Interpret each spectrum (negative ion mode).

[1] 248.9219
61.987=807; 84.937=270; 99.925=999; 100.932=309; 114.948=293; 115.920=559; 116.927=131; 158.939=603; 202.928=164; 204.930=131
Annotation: Reads as inorganic or metal-containing ion. Elutes at 898 s. CE 30.

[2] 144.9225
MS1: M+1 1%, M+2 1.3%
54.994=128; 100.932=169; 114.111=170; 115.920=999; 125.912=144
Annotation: Reads as inorganic or metal-containing ion. Elutes at 893 s. CE 30.

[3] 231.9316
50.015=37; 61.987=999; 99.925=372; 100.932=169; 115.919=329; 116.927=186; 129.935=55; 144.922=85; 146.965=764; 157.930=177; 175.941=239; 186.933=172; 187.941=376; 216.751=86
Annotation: Reads as inorganic or metal-containing ion. Elutes at 894 s. CE 30.

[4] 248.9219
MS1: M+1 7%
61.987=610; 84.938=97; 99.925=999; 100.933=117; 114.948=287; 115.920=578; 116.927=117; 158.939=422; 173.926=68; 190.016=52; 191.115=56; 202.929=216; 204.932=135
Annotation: Reads as inorganic or metal-containing ion. Elutes at 892 s. CE 30.

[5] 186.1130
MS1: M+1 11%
61.987=16; 97.065=57 [C6H9O- (loss of C3H7NO2)]; 110.871=17; 115.920=29; 125.096=800 [C8H13O- (loss of CH3NO2)]; 142.123=26; 168.103=20; 186.113=999 [C9H16NO3- (precursor)]
Annotation: Tentatively 9-amino-9-oxononanoic acid, NC(=O)CCCCCCCC(=O)O (C9H17NO3, [M-H]-). Class: Fatty Acyls. Elutes at 896 s. CE 30.
Candidates for C9H17NO3 [M-H]-, with the chance of each: 9-amino-9-oxononanoic acid, NC(=O)CCCCCCCC(=O)O, p=0.50; 8-amino-2-methyl-8-oxooctanoic acid, CC(CCCCCC(N)=O)C(=O)O, p=0.04; something else, p=0.46

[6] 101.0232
73.028=999 [C3H5O2- (loss of CO)]; 83.930=270; 92.875=299; 101.023=279 [C4H5O3- (precursor)]
Annotation: Best ion formula, uncertain: C4H5O3-. A better scan would help confirm this. The spectrum may be mixed. Elutes at 896 s. CE 30.

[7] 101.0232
56.895=410; 59.012=709 [C2H3O2- (loss of C2H2O)]; 73.028=999 [C3H5O2- (loss of CO)]; 101.023=678 [C4H5O3- (precursor)]
Annotation: Best ion formula, uncertain: C4H5O3-. A better scan would help confirm this. The spectrum may be mixed. Elutes at 893 s. CE 30.

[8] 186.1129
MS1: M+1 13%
97.065=23; 108.096=14; 115.919=26; 125.096=714 [C8H13O- (loss of CH3NO2)]; 128.035=17; 139.871=16; 142.122=50 [C8H16NO- (loss of CO2)]; 168.103=22; 186.113=999 [C9H16NO3- (precursor)]
Annotation: Tentatively 9-amino-9-oxononanoic acid, NC(=O)CCCCCCCC(=O)O (C9H17NO3, [M-H]-). Class: Fatty Acyls. Elutes at 893 s. CE 30.
Candidates for C9H17NO3 [M-H]-, with the chance of each: 9-amino-9-oxononanoic acid, NC(=O)CCCCCCCC(=O)O, p=0.50; 8-amino-2-methyl-8-oxooctanoic acid, CC(CCCCCC(N)=O)C(=O)O, p=0.04; something else, p=0.46

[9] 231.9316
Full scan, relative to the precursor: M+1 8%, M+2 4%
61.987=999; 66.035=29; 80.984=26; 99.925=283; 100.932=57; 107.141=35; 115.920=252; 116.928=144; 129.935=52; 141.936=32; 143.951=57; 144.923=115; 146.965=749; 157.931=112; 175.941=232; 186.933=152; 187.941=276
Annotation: Reads as inorganic or metal-containing ion. Elutes at 891 s. CE 30.

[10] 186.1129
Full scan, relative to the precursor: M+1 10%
97.065=28; 100.004=17; 115.919=22; 125.096=753 [C8H13O- (loss of CH3NO2)]; 139.872=35; 142.123=26; 186.113=999 [C9H16NO3- (precursor)]
Annotation: Tentatively 9-amino-9-oxononanoic acid, NC(=O)CCCCCCCC(=O)O (C9H17NO3, [M-H]-). Class: Fatty Acyls. Elutes at 890 s. CE 30.
Candidates for C9H17NO3 [M-H]-, with the chance of each: 9-amino-9-oxononanoic acid, NC(=O)CCCCCCCC(=O)O, p=0.50; 8-amino-2-methyl-8-oxooctanoic acid, CC(CCCCCC(N)=O)C(=O)O, p=0.04; something else, p=0.46

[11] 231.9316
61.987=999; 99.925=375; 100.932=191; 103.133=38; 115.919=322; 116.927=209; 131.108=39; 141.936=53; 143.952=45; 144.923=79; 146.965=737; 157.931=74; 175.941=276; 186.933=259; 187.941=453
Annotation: Reads as inorganic or metal-containing ion. Elutes at 897 s. CE 30.

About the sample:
Species: Arabidopsis thaliana
Acquired on: Thermo Q Exactive HF hybrid Orbitrap
Method: HILIC amide, negative mode
Material: plant tissue
Data set: Arabidopsis Nit1 knockout metabolomics
Accession: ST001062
